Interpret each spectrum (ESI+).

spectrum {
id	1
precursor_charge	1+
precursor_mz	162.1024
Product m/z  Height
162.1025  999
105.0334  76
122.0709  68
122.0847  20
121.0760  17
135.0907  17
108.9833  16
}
The ion is C9H12N3+. This scan alone may not settle the call. Confidence 0.98. Retention time: 2.6 min.
Annotated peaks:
121.0760: C7H9N2+ (C2H3N lost)
122.0709: C6H8N3+ (C3H4 lost)
122.0847: C7H10N2+•
135.0907: C8H11N2+ (HCN lost)
162.1025: precursor

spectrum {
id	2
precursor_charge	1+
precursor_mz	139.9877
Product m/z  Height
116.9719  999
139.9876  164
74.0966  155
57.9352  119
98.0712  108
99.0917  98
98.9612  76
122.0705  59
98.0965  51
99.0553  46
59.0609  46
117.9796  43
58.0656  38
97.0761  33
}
Likely nickel adduct ion: NiC4H6N2+. Confidence 0.60. Retention time: 2.7 min.

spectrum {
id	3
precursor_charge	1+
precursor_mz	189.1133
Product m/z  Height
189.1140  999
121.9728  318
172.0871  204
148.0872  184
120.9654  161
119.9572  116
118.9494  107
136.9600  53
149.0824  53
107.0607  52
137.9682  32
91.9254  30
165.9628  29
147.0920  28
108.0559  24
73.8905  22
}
Reads as inorganic or metal-containing ion. Confidence 0.80. Retention time: 2.7 min.

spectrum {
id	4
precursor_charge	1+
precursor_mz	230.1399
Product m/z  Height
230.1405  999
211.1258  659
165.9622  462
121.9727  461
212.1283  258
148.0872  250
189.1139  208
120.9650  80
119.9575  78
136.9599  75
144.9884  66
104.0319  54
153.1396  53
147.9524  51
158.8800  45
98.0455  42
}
Tentative composition C12H16N5+. The call may need more than this one scan. Retention time: 2.7 min.

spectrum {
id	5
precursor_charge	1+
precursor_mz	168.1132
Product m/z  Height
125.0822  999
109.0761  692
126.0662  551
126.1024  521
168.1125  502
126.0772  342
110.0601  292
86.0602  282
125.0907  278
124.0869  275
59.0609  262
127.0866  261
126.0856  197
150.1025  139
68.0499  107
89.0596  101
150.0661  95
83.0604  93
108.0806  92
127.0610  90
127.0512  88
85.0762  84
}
The ion is C8H14N3O+. Confidence 0.96. Retention time: 2.7 min.
Annotated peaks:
59.0609: C2H7N2+ (C6H7NO lost)
68.0499: C4H6N+ (C4H8N2O lost)
83.0604: C4H7N2+ (C4H7NO lost)
85.0762: C4H9N2+ (C4H5NO lost)
86.0602: C4H8NO+ (C4H6N2 lost)
108.0806: C7H10N+ (CH4N2O lost)
109.0761: C6H9N2+ (C2H5NO lost)
110.0601: C6H8NO+ (C2H6N2 lost)
124.0869: C6H10N3+ (C2H4O lost)
126.0662: C5H8N3O+ (C3H6 lost)
126.1024: C6H12N3+ (C2H2O lost)
127.0866: C6H11N2O+ (C2H3N lost)
150.1025: C8H12N3+ (H2O lost)
168.1125: precursor

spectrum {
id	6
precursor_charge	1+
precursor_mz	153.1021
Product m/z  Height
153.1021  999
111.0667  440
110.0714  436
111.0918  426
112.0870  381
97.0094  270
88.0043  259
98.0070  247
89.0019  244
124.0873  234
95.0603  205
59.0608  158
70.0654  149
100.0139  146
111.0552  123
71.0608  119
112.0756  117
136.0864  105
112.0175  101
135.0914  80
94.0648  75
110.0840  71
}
Tentative composition C8H13N2O+. The call may need more than this one scan. Retention time: 2.8 min.

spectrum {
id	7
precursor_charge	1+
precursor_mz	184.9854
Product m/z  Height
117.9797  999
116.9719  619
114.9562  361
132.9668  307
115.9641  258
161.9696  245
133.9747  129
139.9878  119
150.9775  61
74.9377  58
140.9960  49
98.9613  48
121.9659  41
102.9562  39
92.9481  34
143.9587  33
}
Reads as inorganic or metal-containing ion. Confidence 0.80. Retention time: 2.8 min.

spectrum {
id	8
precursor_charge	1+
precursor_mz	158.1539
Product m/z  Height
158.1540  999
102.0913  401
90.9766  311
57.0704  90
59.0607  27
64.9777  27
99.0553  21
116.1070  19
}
Likely formula C9H19NO ([M+H]+, ion C9H20NO+). Confidence 0.77. Retention time: 2.8 min.
Annotated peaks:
57.0704: C4H9+ (C5H11NO lost)
102.0913: C5H12NO+ (C4H8 lost)
116.1070: C6H14NO+ (C3H6 lost)
158.1540: precursor

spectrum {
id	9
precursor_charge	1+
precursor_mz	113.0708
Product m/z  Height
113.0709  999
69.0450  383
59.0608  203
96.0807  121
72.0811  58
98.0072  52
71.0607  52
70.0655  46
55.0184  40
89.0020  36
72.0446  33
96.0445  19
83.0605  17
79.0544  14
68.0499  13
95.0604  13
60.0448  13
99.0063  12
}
Likely formula C5H8N2O ([M+H]+, ion C5H9N2O+). Confidence 0.86. Retention time: 2.8 min.
Annotated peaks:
55.0184: C3H3O+ (C2H6N2 lost)
59.0608: C2H7N2+ (C3H2O lost)
69.0450: C3H5N2+ (C2H4O lost)
70.0655: C4H8N+ (HNCO lost)
71.0607: C3H7N2+ (C2H2O lost)
72.0446: C3H6NO+ (C2H3N lost)
83.0605: C4H7N2+ (CH2O lost)
96.0445: C5H6NO+ (NH3 lost)
113.0709: precursor

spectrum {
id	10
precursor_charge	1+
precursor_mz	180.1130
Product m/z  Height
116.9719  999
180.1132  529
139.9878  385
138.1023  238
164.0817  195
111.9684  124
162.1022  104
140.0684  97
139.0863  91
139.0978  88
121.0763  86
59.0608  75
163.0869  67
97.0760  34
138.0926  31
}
Likely formula C9H13N3O ([M+H]+, ion C9H14N3O+). Much of the strong signal is not assigned to this ion. Retention time: 2.8 min.

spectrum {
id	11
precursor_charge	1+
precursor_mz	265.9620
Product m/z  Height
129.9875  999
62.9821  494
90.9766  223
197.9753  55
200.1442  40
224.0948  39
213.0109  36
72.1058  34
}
Reads as inorganic or metal-containing ion. Confidence 0.80. Retention time: 2.9 min.

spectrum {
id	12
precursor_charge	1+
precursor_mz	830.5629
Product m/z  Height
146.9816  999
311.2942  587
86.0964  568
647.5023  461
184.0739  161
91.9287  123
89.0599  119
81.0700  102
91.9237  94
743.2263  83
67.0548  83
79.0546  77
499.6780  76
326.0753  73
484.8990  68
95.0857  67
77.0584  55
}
Likely formula C46H82NO8P ([M+Na]+, ion C46H82NNaO8P+). This scan alone may not settle the call. Confidence 0.82. Retention time: 2.9 min.
Annotated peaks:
67.0548: C5H7+
79.0546: C6H7+
81.0700: C6H9+
86.0964: C5H12N+
95.0857: C7H11+
146.9816: C2H5NaO4P+
311.2942: C20H39O2+
326.0753: C12H18NNaO6P+

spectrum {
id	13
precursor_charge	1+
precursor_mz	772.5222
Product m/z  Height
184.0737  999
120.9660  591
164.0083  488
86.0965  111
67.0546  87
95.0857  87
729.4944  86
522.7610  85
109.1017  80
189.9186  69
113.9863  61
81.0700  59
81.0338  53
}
Formula: undetermined. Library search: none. Retention time: 2.9 min.

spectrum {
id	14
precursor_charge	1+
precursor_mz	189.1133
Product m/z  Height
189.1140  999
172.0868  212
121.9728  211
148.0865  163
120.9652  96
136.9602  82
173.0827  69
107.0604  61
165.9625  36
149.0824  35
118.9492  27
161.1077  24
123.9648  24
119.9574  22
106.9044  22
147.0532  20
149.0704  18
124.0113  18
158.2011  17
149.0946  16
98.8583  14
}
Reads as inorganic or metal-containing ion. Confidence 0.80. Retention time: 3.0 min.

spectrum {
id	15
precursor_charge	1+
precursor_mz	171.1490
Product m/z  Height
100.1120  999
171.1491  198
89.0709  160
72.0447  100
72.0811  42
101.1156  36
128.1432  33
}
Likely formula C9H18N2O ([M+H]+, ion C9H19N2O+). Confidence 0.88. Retention time: 3.0 min.
Annotated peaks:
72.0447: C3H6NO+ (C6H13N lost)
72.0811: C4H10N+ (C5H9NO lost)
89.0709: C3H9N2O+ (C6H10 lost)
100.1120: C6H14N+ (C3H5NO lost)
171.1491: precursor
Structure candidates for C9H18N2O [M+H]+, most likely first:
2-amino-N-cyclohexylpropanamide, CC(N)C(=O)NC1CCCCC1 (0.15)
not listed (0.85)

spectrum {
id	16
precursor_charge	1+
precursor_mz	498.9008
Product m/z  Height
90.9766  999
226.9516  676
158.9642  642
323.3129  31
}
Likely salt cluster ion: C7H3O10F6Na6+. Confidence 0.96. Retention time: 3.0 min.

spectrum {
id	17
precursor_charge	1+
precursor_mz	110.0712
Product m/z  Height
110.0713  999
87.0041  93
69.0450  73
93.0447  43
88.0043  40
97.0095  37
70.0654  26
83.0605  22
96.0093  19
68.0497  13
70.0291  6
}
The ion is C5H8N3+. This scan alone may not settle the call. Retention time: 3.0 min.

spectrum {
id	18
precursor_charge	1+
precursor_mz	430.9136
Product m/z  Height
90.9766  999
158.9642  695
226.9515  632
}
Likely salt cluster ion: C6H6O12Na7+. Confidence 0.84. Retention time: 3.1 min.

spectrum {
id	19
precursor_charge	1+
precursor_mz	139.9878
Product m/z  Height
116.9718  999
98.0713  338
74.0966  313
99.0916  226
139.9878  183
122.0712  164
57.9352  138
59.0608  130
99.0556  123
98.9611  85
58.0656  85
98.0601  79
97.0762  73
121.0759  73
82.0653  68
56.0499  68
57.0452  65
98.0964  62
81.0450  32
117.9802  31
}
Likely nickel adduct ion: NiC4H6N2+. Confidence 0.60. Retention time: 3.2 min.

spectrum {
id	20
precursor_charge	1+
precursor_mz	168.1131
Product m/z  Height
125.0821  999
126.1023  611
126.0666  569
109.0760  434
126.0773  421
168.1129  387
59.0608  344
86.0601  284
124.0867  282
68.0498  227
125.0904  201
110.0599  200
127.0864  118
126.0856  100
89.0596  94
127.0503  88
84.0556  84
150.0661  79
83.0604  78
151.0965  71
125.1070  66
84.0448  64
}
The ion is C8H14N3O+. Confidence 0.96. Retention time: 3.3 min.
Annotated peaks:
59.0608: C2H7N2+ (C6H7NO lost)
68.0498: C4H6N+ (C4H8N2O lost)
83.0604: C4H7N2+ (C4H7NO lost)
84.0448: C4H6NO+ (C4H8N2 lost)
84.0556: C3H6N3+ (C5H8O lost)
86.0601: C4H8NO+ (C4H6N2 lost)
109.0760: C6H9N2+ (C2H5NO lost)
110.0599: C6H8NO+ (C2H6N2 lost)
124.0867: C6H10N3+ (C2H4O lost)
125.1070: C7H13N2+ (HNCO lost)
126.0666: C5H8N3O+ (C3H6 lost)
126.1023: C6H12N3+ (C2H2O lost)
127.0864: C6H11N2O+ (C2H3N lost)
168.1129: precursor

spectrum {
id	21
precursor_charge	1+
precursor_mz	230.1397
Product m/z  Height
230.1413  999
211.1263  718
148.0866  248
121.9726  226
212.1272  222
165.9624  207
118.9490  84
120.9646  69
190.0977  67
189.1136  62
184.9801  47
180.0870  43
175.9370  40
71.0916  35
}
Tentative composition C12H16N5+. The call may need more than this one scan. Retention time: 3.3 min.

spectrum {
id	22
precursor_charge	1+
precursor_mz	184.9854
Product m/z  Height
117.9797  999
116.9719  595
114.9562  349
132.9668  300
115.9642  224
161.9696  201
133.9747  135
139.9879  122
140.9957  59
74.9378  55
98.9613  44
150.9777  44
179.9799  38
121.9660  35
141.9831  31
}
Reads as inorganic or metal-containing ion. Confidence 0.80. Retention time: 3.3 min.

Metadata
Instrument: Q Exactive
Study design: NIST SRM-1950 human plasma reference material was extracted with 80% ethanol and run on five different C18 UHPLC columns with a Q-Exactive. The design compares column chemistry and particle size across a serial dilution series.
Run type: blank
Method: Kinetex 1.3 um C18
Title: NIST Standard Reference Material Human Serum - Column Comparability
